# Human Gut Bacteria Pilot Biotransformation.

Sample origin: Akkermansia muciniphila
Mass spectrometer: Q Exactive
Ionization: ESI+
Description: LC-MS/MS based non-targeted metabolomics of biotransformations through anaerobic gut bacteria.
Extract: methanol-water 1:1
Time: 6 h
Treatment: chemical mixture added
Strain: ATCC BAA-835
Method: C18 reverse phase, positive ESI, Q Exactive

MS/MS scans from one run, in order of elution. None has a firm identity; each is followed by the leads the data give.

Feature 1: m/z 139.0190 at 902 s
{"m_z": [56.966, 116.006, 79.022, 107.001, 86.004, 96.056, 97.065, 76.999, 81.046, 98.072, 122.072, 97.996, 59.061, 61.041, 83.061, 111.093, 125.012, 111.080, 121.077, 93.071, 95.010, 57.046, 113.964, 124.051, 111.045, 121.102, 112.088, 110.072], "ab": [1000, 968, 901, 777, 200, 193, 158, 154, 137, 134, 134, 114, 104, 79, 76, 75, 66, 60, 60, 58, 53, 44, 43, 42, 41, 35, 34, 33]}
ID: Probably not a sample metabolite as such: calcium adduct ion, CaC4H7N2O+. This scan alone may not settle the call. Confidence 0.87.

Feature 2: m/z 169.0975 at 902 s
{"m_z": [169.098, 70.066, 98.061, 109.065, 111.092, 141.102, 72.045, 81.071, 123.081, 96.082, 111.044, 84.081, 59.061, 125.108, 152.071, 113.108], "ab": [1000, 547, 119, 82, 65, 65, 44, 34, 32, 24, 19, 16, 15, 13, 12, 11], "label": ["precursor", "C4H8N+", "C5H8NO+", "C7H9O+", "C6H11N2+", "C7H13N2O+", "C3H6NO+", "C6H9+", "", "C6H10N+", "", "", "", "", "", ""]}
ID: [M+H]+ of C8H12N2O2; a weak lead is Cyclo(-Ala-Pro), CC1N=C(O)C2CCCN2C1=O or something close to it. Class: Carboxylic acids and derivatives. Confidence 0.52.
Candidates for C8H12N2O2 [M+H]+, with the chance of each: Cyclo(-Ala-Pro), CC1N=C(O)C2CCCN2C1=O: 41%; other: 59%

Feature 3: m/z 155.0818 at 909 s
{"m_z": [155.082, 127.087, 70.066, 82.066, 99.092, 98.061, 113.964, 109.102, 72.938, 95.086, 113.072, 81.071], "ab": [1000, 167, 165, 59, 35, 31, 21, 11, 10, 10, 8, 5], "label": ["precursor", "C6H11N2O+", "C4H8N+", "C5H8N+", "C5H11N2+", "C5H8NO+", "", "", "", "", "C5H9N2O+", ""]}
ID: Likely Cyclo-prolylglycine, O=C1NCC(=O)N2CCCC12 or a close isomer (C7H10N2O2, [M+H]+). Class: Carboxylic acids and derivatives. Confidence 0.75.
Candidates for C7H10N2O2 [M+H]+, with the chance of each: Cyclo-prolylglycine, O=C1NCC(=O)N2CCCC12: 46%; other: 54%

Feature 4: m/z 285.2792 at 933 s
{"m_z": [57.071, 71.086, 285.279, 89.060, 85.102, 103.076, 69.071, 55.055, 83.086, 81.071, 117.091, 95.086, 97.102, 109.102, 67.055, 101.060, 135.117, 121.102, 107.086, 187.170, 97.066, 215.201, 153.127, 125.097, 177.165, 75.045, 131.106, 139.113], "ab": [1000, 690, 589, 407, 362, 362, 275, 271, 199, 156, 146, 132, 131, 102, 77, 76, 73, 72, 60, 58, 54, 51, 47, 45, 44, 42, 39, 39], "label": ["C4H9+", "C5H11+", "precursor", "", "C6H13+", "C5H11O2+", "C5H9+", "C4H7+", "C6H11+", "C6H9+", "C6H13O2+", "C7H11+", "C7H13+", "C8H13+", "C5H7+", "C5H9O2+", "C10H15+", "C9H13+", "C8H11+", "C11H23O2+", "C6H9O+", "C13H27O2+", "C10H17O+", "C8H13O+", "", "C3H7O2+", "", ""]}
ID: Likely stearic acid, CCCCCCCCCCCCCCCCCC(=O)O or a close isomer (C18H36O2, [M+H]+). Class: Fatty Acyls. Confidence 0.83.
Candidates for C18H36O2 [M+H]+, with the chance of each: stearic acid, CCCCCCCCCCCCCCCCCC(=O)O: 40%; ethyl hexadecanoate, CCCCCCCCCCCCCCCC(=O)OCC: 6%; other: 54%

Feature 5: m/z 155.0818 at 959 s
{"m_z": [155.082, 127.087, 70.066, 98.061, 82.066, 99.092, 81.071, 95.086, 113.071, 109.102, 67.055, 138.056, 86.097, 110.061], "ab": [1000, 156, 155, 69, 47, 40, 13, 13, 10, 10, 9, 6, 6, 5], "label": ["precursor", "C6H11N2O+", "C4H8N+", "C5H8NO+", "C5H8N+", "C5H11N2+", "C6H9+", "", "C5H9N2O+", "", "C5H7+", "", "", ""]}
ID: Likely Cyclo-prolylglycine, O=C1NCC(=O)N2CCCC12 or a close isomer (C7H10N2O2, [M+H]+). Class: Carboxylic acids and derivatives. Confidence 0.75.
Candidates for C7H10N2O2 [M+H]+, with the chance of each: Cyclo-prolylglycine, O=C1NCC(=O)N2CCCC12: 46%; other: 54%
